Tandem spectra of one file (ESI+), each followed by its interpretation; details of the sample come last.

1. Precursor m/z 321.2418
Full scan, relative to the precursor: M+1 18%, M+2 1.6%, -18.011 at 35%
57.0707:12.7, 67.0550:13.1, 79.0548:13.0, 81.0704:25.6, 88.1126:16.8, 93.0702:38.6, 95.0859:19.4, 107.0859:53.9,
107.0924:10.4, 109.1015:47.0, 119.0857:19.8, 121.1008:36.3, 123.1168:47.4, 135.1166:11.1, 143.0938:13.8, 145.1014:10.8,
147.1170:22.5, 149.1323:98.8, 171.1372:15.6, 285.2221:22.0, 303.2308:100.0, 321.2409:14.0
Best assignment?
Composition C20H33O3+; not identified further. Estimated probability 1.00. Retention time: 0.9 min. Collision energy 40.
Peak assignments: 321.2409 C20H33O3+ precursor; 285.2221 C20H29O+; 149.1323 C11H17+; 147.1170 C11H15+; 145.1014 C11H13+; 135.1166 C10H15+; 123.1168 C9H15+; 121.1008 C9H13+; 119.0857 C9H11+; 109.1015 C8H13+; 107.0859 C8H11+; 95.0859 C7H11+; 93.0702 C7H9+; 81.0704 C6H9+; 79.0548 C6H7+; 67.0550 C5H7+; 57.0707 C4H9+

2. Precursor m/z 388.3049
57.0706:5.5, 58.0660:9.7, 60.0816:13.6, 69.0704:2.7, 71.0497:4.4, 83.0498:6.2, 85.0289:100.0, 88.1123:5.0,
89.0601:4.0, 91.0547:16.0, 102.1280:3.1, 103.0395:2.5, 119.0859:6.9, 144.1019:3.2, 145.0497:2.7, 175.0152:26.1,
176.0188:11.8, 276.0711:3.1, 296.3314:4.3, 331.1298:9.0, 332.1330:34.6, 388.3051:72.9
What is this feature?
A weak lead: CAR 14:0;O, C21H41NO5, [M+H]+. A better scan would help confirm this. Estimated probability 0.69. The spectrum may be mixed. Retention time: 0.8 min. Collision energy 40.
Peak assignments: 388.3051 C21H42NO5+ precursor; 119.0859 C9H11+; 91.0547 C7H7+; 88.1123 C5H14N+; 85.0289 C4H5O2+; 83.0498 C5H7O+; 71.0497 C4H7O+; 60.0816 C3H10N+; 58.0660 C3H8N+; 57.0706 C4H9+

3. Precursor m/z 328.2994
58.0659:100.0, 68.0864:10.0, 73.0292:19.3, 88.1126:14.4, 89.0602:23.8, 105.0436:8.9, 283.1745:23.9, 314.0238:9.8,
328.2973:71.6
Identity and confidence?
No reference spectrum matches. Tentative formulas, best first: C23H38N+ (score 0.60, explains 37%). Assuming C23H38N+: assigned ions: 88.1126 C5H14N+, 58.0659 C3H8N+. The spectrum may be mixed. Retention time: 0.8 min. Collision energy 40.

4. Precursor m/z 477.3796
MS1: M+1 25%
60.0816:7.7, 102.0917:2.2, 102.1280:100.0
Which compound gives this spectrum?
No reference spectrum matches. Tentative formulas, best first: C27H49N4O3+ (score 0.67, explains 83%). Top candidate: [M+H]+ of C27H48N4O3. Assuming C27H49N4O3+: assigned ions: 102.1280 C6H16N+, 60.0816 C3H10N+. Retention time: 0.7 min. Collision energy 40.

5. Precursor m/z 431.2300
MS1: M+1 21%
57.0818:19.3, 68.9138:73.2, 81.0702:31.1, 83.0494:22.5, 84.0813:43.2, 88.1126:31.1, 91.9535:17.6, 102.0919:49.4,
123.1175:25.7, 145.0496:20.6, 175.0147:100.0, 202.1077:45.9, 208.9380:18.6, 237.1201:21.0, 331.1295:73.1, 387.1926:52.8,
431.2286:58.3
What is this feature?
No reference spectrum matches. Formula: undetermined. By mass alone: 123.1175 C9H15+, 102.0919 C5H12NO+, 88.1126 C5H14N+, 84.0813 C5H10N+, 81.0702 C6H9+. Commonly read as 84.0813 (lysine or pipecolate immonium), though other structures fit. Retention time: 0.8 min. Collision energy 40.

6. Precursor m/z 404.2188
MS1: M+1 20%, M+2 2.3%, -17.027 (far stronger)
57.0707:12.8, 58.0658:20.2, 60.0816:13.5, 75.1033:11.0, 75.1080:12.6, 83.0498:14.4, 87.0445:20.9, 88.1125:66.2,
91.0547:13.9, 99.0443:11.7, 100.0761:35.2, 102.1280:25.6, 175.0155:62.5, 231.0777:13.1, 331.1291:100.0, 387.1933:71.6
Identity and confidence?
Best ion formula, uncertain: C21H30N3O5+. Another ion of the same compound would help confirm this. Estimated probability 0.72. Retention time: 0.8 min. Collision energy 40.
Peak assignments: 387.1933 C21H27N2O5+; 331.1291 C17H19N2O5+; 231.0777 C12H11N2O3+; 102.1280 C6H16N+; 100.0761 C5H10NO+; 99.0443 C5H7O2+; 91.0547 C7H7+; 88.1125 C5H14N+; 87.0445 C4H7O2+; 83.0498 C5H7O+; 60.0816 C3H10N+; 58.0658 C3H8N+; 57.0707 C4H9+

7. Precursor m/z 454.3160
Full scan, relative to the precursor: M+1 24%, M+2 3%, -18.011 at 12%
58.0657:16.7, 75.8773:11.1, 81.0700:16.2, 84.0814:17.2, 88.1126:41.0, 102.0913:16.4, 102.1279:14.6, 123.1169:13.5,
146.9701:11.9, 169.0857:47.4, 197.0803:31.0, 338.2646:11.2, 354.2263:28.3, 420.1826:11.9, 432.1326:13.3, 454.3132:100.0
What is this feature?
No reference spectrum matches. Formula: undetermined. By mass alone: 123.1169 C9H15+, 102.1279 C6H16N+, 88.1126 C5H14N+, 84.0814 C5H10N+, 81.0700 C6H9+, 58.0657 C3H8N+. Commonly read as 84.0814 (lysine or pipecolate immonium), though other structures fit. Retention time: 0.7 min. Collision energy 40.

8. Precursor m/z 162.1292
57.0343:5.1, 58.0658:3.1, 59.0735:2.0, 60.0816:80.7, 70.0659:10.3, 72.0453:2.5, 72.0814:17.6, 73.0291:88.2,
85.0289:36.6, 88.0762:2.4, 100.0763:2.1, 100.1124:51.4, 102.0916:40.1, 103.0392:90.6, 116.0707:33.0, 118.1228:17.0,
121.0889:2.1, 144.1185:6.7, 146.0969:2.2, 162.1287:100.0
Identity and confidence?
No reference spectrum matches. Formula: undetermined. By mass alone: 70.0659 C4H8N+. The spectrum may be mixed. Retention time: 0.6 min. Collision energy 40.

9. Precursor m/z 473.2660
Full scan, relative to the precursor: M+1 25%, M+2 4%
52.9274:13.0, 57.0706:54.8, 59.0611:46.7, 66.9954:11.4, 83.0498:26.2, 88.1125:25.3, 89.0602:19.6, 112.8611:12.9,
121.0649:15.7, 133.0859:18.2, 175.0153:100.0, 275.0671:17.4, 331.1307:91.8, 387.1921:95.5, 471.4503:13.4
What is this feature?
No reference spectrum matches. Tentative formulas, best first: C26H37N2O6+ (score 0.15, explains 83%). By mass alone: 89.0602 C4H9O2+, 88.1125 C5H14N+, 83.0498 C5H7O+, 59.0611 C2H7N2+, 57.0706 C4H9+. Commonly read as 89.0602 (polyethylene glycol unit), though other structures fit. Retention time: 0.8 min. Collision energy 40.

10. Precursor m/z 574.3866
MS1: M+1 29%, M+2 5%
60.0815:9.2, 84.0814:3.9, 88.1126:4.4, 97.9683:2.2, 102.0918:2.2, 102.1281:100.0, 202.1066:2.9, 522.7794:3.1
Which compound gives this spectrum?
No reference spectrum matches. Formula: undetermined. By mass alone: 102.1281 C6H16N+, 60.0815 C3H10N+. Retention time: 0.8 min. Collision energy 40.

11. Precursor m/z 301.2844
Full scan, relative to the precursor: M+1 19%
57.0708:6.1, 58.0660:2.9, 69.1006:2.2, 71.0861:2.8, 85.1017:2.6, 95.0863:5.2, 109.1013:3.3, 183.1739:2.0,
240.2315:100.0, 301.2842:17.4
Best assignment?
[M+H]+ of C17H36N2O2; probably lauramidopropyl dimethylamine oxide, CCCCCCCCCCCC(=O)NCCC[N+](C)(C)[O-] or a near isomer. Class: Fatty Acyls. Estimated probability 0.77. Retention time: 0.8 min. Collision energy 40.
Peak assignments: 301.2842 C17H37N2O2+ precursor; 240.2315 C15H30NO+; 95.0863 C7H11+; 57.0708 C4H9+
Structure candidates for C17H36N2O2 [M+H]+, most likely first: lauramidopropyl dimethylamine oxide, CCCCCCCCCCCC(=O)NCCC[N+](C)(C)[O-], p=0.77; other, p=0.23

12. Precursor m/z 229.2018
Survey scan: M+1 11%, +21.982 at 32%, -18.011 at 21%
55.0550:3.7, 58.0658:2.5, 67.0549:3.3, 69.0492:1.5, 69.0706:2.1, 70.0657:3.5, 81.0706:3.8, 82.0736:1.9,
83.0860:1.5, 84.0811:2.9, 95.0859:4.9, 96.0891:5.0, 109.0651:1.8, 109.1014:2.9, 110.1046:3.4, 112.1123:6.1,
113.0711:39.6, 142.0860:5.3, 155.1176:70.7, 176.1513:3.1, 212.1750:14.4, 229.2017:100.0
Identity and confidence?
C11H25N4O+; most likely C11H24N4O as [M+H]+. No structure assigned. A better scan would help confirm this. Estimated probability 0.86. Retention time: 0.7 min. Collision energy 40.
Peak assignments: 229.2017 C11H25N4O+ precursor; 155.1176 C8H15N2O+; 113.0711 C5H9N2O+; 112.1123 C7H14N+; 109.1014 C8H13+; 95.0859 C7H11+; 84.0811 C5H10N+; 81.0706 C6H9+; 70.0657 C4H8N+; 67.0549 C5H7+; 55.0550 C4H7+
Structure candidates for C11H24N4O [M+H]+, most likely first: NCCCNCCCCN1CCCNC1=O (in silico), p=0.14; N-(3-aminopropyl)-N'-(3-isocyanatopropyl)butane-1,4-diamine, NCCCNCCCCNCCCN=C=O, p=0.03; other, p=0.83

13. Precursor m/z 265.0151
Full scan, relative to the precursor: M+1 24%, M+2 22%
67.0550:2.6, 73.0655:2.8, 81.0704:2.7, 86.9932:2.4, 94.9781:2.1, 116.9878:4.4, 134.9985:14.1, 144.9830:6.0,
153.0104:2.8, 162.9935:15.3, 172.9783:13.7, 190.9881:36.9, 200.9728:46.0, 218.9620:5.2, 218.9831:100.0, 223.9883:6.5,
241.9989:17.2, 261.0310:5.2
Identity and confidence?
Reads as metal adduct ion. Estimated probability 0.66. Retention time: 0.7 min. Collision energy 40.

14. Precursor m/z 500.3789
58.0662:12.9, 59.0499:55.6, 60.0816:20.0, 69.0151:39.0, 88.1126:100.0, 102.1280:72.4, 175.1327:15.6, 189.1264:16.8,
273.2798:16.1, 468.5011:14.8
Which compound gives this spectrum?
Best ion formula, uncertain: C24H54NO9+. Estimated probability 0.72. The spectrum may be mixed. Retention time: 0.7 min. Collision energy 40.
Peak assignments: 273.2798 C17H37O2+; 175.1327 C9H19O3+; 59.0499 C3H7O+

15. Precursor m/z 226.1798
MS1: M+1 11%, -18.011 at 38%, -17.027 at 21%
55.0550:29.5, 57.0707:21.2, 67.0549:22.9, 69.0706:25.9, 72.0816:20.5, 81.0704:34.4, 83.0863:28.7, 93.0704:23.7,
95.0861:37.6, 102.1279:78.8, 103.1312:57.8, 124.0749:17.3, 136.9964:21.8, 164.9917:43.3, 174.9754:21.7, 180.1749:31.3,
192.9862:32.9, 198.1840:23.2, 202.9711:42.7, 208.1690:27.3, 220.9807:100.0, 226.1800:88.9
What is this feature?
Composition C13H24NO2+; not identified further. Estimated probability 0.92. Retention time: 0.7 min. Collision energy 40.
Peak assignments: 226.1800 C13H24NO2+ precursor; 208.1690 C13H22NO+; 180.1749 C12H22N+; 102.1279 C6H16N+; 95.0861 C7H11+; 93.0704 C7H9+; 83.0863 C6H11+; 81.0704 C6H9+; 72.0816 C4H10N+; 69.0706 C5H9+; 67.0549 C5H7+; 57.0707 C4H9+; 55.0550 C4H7+

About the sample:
Sample origin: Mus musculus
MS platform: Thermo Q Exactive Plus Orbitrap
Sample: genotype: Fgf21 floxed control (wild type); time: 3 days post-surgery; treatment: sham surgery (control); material: heart; method: positive ion mode, reversed phase C18; surgery: Sham
Project: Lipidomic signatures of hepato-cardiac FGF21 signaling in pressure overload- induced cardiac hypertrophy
